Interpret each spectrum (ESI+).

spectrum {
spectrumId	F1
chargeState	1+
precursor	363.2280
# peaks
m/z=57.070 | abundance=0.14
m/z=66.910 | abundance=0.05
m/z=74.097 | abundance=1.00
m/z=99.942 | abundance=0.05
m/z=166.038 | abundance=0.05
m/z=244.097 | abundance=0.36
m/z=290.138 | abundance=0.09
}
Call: Low-mass fragments fit 74.097 C4H12N+. Ranked ion formulas (unconfirmed): C20H31N2O4+, score 0.26. Retention 3.9 min.

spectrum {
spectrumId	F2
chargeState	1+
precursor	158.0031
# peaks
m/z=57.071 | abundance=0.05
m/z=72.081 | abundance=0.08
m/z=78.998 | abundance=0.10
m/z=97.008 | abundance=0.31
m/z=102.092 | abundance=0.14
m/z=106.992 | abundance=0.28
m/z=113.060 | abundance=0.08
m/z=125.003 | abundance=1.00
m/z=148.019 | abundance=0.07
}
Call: Not annotated. Retention 3.7 min.

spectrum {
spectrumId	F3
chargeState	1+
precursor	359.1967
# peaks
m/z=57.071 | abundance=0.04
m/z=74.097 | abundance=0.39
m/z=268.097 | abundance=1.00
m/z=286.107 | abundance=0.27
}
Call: Low-mass fragments fit 74.097 C4H12N+. Ranked ion formulas (unconfirmed): C20H27N2O4+, score 0.17. Retention 3.9 min.

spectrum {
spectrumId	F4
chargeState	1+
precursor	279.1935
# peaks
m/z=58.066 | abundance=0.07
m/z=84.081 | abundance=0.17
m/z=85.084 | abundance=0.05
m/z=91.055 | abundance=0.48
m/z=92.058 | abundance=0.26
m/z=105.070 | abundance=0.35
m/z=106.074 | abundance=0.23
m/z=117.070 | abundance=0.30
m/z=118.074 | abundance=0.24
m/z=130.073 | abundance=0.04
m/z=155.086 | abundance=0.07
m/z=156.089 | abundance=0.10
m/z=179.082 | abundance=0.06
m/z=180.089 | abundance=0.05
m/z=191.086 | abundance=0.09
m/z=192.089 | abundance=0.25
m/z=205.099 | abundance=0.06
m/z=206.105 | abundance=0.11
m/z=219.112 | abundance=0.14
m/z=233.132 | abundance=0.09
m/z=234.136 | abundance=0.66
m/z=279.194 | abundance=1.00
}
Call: Ion formula probably C20H24N+. The selected precursor is its M+1 isotope peak. Retention 3.4 min.

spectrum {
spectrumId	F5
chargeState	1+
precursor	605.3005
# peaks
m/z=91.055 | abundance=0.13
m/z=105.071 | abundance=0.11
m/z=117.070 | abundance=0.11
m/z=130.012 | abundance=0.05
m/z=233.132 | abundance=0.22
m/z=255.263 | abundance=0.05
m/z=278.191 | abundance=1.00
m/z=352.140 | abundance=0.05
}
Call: Low-mass fragments fit 117.070 C9H9+, 105.071 C8H9+, 91.055 C7H7+. Ranked ion formulas (unconfirmed): C30H45N4O7S+, score 0.13. Retention 3.4 min.

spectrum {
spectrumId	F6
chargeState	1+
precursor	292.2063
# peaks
m/z=57.070 | abundance=0.04 | ion=C4H9+
m/z=58.066 | abundance=0.09 | ion=C3H8N+
m/z=72.081 | abundance=0.04 | ion=C4H10N+
m/z=74.097 | abundance=1.00 | ion=C4H12N+
m/z=91.055 | abundance=0.62 | ion=C7H7+
m/z=98.097 | abundance=0.13 | ion=C6H12N+
m/z=105.070 | abundance=0.55 | ion=C8H9+
m/z=117.070 | abundance=0.50 | ion=C9H9+
m/z=129.070 | abundance=0.06 | ion=C10H9+
m/z=141.070 | abundance=0.04 | ion=C11H9+
m/z=155.086 | abundance=0.14 | ion=C12H11+
m/z=178.078 | abundance=0.04
m/z=179.086 | abundance=0.07 | ion=C14H11+
m/z=191.086 | abundance=0.23 | ion=C15H11+
m/z=193.100 | abundance=0.05
m/z=203.087 | abundance=0.04
m/z=204.095 | abundance=0.04
m/z=205.102 | abundance=0.11 | ion=C16H13+ (C5H13N lost)
m/z=218.109 | abundance=0.13 | ion=C17H14+•
m/z=233.133 | abundance=0.66 | ion=C18H17+ (C3H9N lost)
m/z=247.112 | abundance=0.05
m/z=292.206 | abundance=0.99 | ion=C21H26N+ precursor
}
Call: Likely formula C21H25N ([M+H]+, ion C21H26N+). Class: Dibenzocycloheptenes. (p = 0.74). Retention 3.6 min.
Structure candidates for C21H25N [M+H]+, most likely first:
  CCN(C)CCC=C1c2ccccc2CCc2ccccc21: 0.21
  CC(C)NCCC=C1c2ccccc2CCc2ccccc21: 0.16
  none of these: 0.63

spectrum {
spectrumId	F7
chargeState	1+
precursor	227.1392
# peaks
m/z=68.050 | abundance=0.03
m/z=69.071 | abundance=0.06 | ion=C5H9+
m/z=70.066 | abundance=0.07 | ion=C4H8N+
m/z=86.061 | abundance=0.16 | ion=C4H8NO+
m/z=86.097 | abundance=1.00 | ion=C5H12N+
m/z=100.113 | abundance=0.21 | ion=C6H14N+
m/z=114.055 | abundance=0.13 | ion=C5H8NO2+
m/z=114.092 | abundance=0.11 | ion=C6H12NO+
m/z=154.159 | abundance=0.06
m/z=181.134 | abundance=0.09 | ion=C10H17N2O+ (CH2O2 lost)
m/z=182.154 | abundance=0.06
m/z=199.181 | abundance=0.04
m/z=209.128 | abundance=0.05 | ion=C11H17N2O2+ (H2O lost)
m/z=227.139 | abundance=0.35 | ion=C11H19N2O3+ precursor
}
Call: Likely formula C11H18N2O3 ([M+H]+, ion C11H19N2O3+). Class: Carboxylic acids and derivatives. (p = 0.83). Retention 3.6 min.
Structure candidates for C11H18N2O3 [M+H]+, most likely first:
  cyclo(L-Leu-L-4-Hyp), CC(C)CC1NC(=O)C2CC(O)CN2C1=O: 0.15
  CC(C)CC1NC(=O)C2C(O)CCN2C1=O: 0.11
  CCC(C)C1NC(=O)C2CC(O)CN2C1=O: 0.06
  CCC(C)C1NC(=O)C2C(O)CCN2C1=O: 0.04
  CC(C)CC1N=C(O)C2CCC(O)N2C1=O: 0.03
  none of these: 0.61

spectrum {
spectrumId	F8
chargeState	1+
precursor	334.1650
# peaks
m/z=178.087 | abundance=0.04
m/z=200.107 | abundance=0.20 | ion=C13H14NO+
m/z=201.115 | abundance=0.06
m/z=212.107 | abundance=0.19 | ion=C14H14NO+
m/z=228.102 | abundance=0.30 | ion=C14H14NO2+
m/z=229.110 | abundance=0.17 | ion=C14H15NO2+•
m/z=232.133 | abundance=0.05 | ion=C14H18NO2+
m/z=246.112 | abundance=0.07 | ion=C14H16NO3+ (C4H8O2 lost)
m/z=260.128 | abundance=0.12 | ion=C15H18NO3+ (C3H6O2 lost)
m/z=274.144 | abundance=0.38 | ion=C16H20NO3+ (C2H4O2 lost)
m/z=288.123 | abundance=1.00 | ion=C16H18NO4+ (C2H6O lost)
m/z=302.138 | abundance=0.07
m/z=306.170 | abundance=0.09 | ion=C17H24NO4+ (CO lost)
m/z=334.165 | abundance=0.16 | ion=C18H24NO5+ precursor
}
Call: Likely formula C18H23NO5 ([M+H]+, ion C18H24NO5+). (p = 0.85). Retention 3.9 min.

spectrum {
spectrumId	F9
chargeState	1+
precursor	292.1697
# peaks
m/z=58.066 | abundance=1.00 | ion=C3H8N+
m/z=74.097 | abundance=0.45 | ion=C4H12N+
m/z=219.117 | abundance=0.17 | ion=C17H15+ (C3H7NO lost)
m/z=247.112 | abundance=0.68 | ion=C18H15O+ (C2H7N lost)
m/z=292.169 | abundance=0.13 | ion=C20H22NO+ precursor
}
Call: [M+H]+ of C20H21NO; best candidate, uncertain: Cotriptyline, CN(C)CC(=O)C=C1c2ccccc2CCc2ccccc21. Class: Dibenzocycloheptenes. (p = 0.51). Retention 3.5 min.
Structure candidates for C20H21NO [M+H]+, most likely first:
  Cotriptyline, CN(C)CC(=O)C=C1c2ccccc2CCc2ccccc21: 0.51
  2-(2,5-diphenylfuran-3-yl)-N,N-dimethylethanamine, CN(C)CCc1cc(-c2ccccc2)oc1-c1ccccc1: 0.24
  none of these: 0.25

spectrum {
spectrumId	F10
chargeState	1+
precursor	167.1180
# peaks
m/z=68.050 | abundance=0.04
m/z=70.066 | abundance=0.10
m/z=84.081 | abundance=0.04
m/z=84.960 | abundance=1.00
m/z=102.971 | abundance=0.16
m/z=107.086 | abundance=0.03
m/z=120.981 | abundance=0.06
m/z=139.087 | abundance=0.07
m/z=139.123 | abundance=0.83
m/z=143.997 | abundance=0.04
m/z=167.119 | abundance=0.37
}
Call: Ion formula probably C9H15N2O+. Retention 3.7 min.

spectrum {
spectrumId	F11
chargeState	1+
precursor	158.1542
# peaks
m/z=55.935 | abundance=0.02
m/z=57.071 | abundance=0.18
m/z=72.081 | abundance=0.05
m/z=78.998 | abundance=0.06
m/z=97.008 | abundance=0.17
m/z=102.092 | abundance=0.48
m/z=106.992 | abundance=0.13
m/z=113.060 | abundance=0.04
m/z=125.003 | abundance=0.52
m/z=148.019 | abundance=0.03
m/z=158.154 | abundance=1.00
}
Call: Likely formula C9H19NO ([M+H]+, ion C9H20NO+). Retention 3.6 min.

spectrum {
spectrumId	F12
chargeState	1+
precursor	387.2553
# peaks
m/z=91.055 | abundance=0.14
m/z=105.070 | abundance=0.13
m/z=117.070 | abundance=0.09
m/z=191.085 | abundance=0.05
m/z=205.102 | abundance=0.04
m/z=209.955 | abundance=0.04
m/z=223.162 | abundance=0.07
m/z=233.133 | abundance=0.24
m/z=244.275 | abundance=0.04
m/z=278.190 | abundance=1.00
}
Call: Low-mass fragments fit 117.070 C9H9+, 105.070 C8H9+, 91.055 C7H7+. Retention 3.4 min.

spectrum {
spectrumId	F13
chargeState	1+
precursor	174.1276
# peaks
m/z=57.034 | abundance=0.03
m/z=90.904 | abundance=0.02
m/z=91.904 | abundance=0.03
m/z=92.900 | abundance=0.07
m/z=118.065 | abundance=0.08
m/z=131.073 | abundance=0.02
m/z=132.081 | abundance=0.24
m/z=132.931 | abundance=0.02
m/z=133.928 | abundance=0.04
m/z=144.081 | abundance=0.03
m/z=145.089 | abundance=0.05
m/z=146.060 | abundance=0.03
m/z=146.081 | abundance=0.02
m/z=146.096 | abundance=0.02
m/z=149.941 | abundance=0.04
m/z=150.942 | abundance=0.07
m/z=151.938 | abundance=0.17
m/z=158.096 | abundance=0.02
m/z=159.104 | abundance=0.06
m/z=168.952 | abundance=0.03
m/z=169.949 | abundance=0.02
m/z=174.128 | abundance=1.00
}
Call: Likely 2,2,4-Trimethyl-1,2-dihydroquinoline, CC1=CC(C)(C)Nc2ccccc21 (C12H15N, [M+H]+). Retention 4.0 min.

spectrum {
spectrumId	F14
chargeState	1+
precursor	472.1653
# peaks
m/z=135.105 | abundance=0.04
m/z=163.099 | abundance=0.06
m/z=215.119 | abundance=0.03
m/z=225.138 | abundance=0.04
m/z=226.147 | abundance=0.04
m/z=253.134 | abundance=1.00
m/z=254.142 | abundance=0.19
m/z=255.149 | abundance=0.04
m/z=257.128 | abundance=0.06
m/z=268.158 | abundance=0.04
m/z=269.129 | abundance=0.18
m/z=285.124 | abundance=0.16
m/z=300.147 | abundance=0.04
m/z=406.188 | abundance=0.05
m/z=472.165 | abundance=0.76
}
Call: Not annotated. Retention 4.0 min.

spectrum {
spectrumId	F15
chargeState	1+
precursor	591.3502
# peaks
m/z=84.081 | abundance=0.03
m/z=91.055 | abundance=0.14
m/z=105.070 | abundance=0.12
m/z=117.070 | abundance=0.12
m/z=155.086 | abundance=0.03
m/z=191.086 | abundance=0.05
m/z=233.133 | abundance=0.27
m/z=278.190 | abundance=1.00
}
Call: Low-mass fragments fit 117.070 C9H9+, 105.070 C8H9+, 91.055 C7H7+. Retention 3.4 min.

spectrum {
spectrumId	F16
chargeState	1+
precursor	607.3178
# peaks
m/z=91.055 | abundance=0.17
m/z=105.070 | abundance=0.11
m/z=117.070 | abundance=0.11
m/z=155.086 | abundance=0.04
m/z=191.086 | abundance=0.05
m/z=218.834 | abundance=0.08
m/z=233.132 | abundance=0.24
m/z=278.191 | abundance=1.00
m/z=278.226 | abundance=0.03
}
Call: Low-mass fragments fit 117.070 C9H9+, 105.070 C8H9+, 91.055 C7H7+. Commonly read as 91.055 (benzyl or tropylium), though other structures fit. Ranked ion formulas (unconfirmed): C38H43N2O5+, score 0.16. Retention 3.4 min.

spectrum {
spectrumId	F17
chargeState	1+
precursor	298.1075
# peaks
m/z=76.065 | abundance=0.01
m/z=156.080 | abundance=0.01 | ion=C11H10N+
m/z=171.104 | abundance=0.04 | ion=C12H13N+•
m/z=184.075 | abundance=0.01 | ion=C12H10NO+
m/z=196.112 | abundance=0.03 | ion=C14H14N+
m/z=199.098 | abundance=0.01
m/z=210.091 | abundance=0.03
m/z=211.099 | abundance=0.05 | ion=C14H13NO+•
m/z=212.086 | abundance=0.01
m/z=212.107 | abundance=0.10 | ion=C14H14NO+ (C3H2O3 lost)
m/z=219.281 | abundance=0.01
m/z=224.108 | abundance=0.04 | ion=C15H14NO+ (C2H2O3 lost)
m/z=227.094 | abundance=0.02 | ion=C14H13NO2+•
m/z=242.118 | abundance=0.02 | ion=C15H16NO2+ (C2O2 lost)
m/z=266.081 | abundance=0.02 | ion=C16H12NO3+ (CH4O lost)
m/z=267.090 | abundance=0.01 | ion=C16H13NO3+•
m/z=270.113 | abundance=0.01 | ion=C16H16NO3+ (CO lost)
m/z=298.107 | abundance=1.00 | ion=C17H16NO4+ precursor
}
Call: Likely formula C17H15NO4 ([M+H]+, ion C17H16NO4+). (p = 0.86). Retention 3.9 min.

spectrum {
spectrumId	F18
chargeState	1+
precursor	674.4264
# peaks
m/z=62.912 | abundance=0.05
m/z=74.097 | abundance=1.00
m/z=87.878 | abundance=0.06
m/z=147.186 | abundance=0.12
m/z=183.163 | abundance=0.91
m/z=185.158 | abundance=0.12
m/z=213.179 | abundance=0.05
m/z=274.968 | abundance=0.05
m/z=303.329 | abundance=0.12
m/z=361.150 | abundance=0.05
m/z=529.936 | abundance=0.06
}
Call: Low-mass fragments fit 74.097 C4H12N+. Ranked ion formulas (unconfirmed): C38H60NO9+, score 0.39. Retention 3.8 min.

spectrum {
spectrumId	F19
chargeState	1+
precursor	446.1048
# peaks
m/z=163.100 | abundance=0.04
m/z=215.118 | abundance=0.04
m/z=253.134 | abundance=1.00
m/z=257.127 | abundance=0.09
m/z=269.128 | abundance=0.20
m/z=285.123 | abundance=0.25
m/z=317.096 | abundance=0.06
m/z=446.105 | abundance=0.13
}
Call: Unassigned. Retention 3.6 min.

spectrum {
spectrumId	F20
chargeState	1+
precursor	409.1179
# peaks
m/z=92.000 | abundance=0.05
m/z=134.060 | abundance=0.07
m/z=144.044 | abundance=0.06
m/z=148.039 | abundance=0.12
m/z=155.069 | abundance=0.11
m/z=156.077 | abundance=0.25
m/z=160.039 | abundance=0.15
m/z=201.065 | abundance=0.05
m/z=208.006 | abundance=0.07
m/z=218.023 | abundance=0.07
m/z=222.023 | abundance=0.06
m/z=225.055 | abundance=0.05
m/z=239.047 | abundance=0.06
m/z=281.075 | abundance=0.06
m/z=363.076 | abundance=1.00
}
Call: Neutral losses: C2H6O to 363.076. Ranked ion formulas (unconfirmed): C17H21N4O6S+, score 0.76. Top candidate: [M+H]+ of C17H20N4O6S. If C17H21N4O6S+: fragment formulas: 363.076 C15H15N4O5S+, 281.075 C16H13N2OS+, 222.023 C10H8NO3S+, 208.006 C9H6NO3S+, 160.039 C9H6NO2+, 156.077 C6H10N3O2+, 148.039 C8H6NO2+, 144.044 C9H6NO+, 134.060 C8H8NO+. Retention 3.8 min.

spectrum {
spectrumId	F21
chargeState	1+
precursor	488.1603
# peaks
m/z=150.092 | abundance=0.04 | ion=C9H12NO+
m/z=178.086 | abundance=1.00 | ion=C10H12NO2+
m/z=179.095 | abundance=0.07
m/z=225.139 | abundance=0.05
m/z=251.118 | abundance=0.17
m/z=252.126 | abundance=0.09
m/z=253.133 | abundance=0.03
m/z=255.112 | abundance=0.03
m/z=267.114 | abundance=0.05
m/z=269.128 | abundance=0.35
m/z=283.108 | abundance=0.05
m/z=284.117 | abundance=0.03
m/z=301.119 | abundance=0.05
m/z=315.134 | abundance=0.05
m/z=456.134 | abundance=0.18 | ion=C21H22N5O5S+ (CH4O lost)
m/z=470.149 | abundance=0.34 | ion=C22H24N5O5S+ (H2O lost)
m/z=488.161 | abundance=0.25 | ion=C22H26N5O6S+ precursor
}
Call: Likely formula C22H25N5O6S ([M+H]+, ion C22H26N5O6S+). (p = 0.70). Retention 3.5 min.

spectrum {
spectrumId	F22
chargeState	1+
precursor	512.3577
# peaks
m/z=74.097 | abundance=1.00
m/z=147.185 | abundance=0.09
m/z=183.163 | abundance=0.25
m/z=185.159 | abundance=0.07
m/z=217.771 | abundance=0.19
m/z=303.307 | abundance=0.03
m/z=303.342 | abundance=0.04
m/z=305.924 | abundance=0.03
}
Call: Low-mass fragments fit 74.097 C4H12N+. Ranked ion formulas (unconfirmed): C28H50NO7+, score 0.15. Retention 3.8 min.

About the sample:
Sample: run type: pooled QC
Data set: ChemProp2-Xenobiotic Metabolism
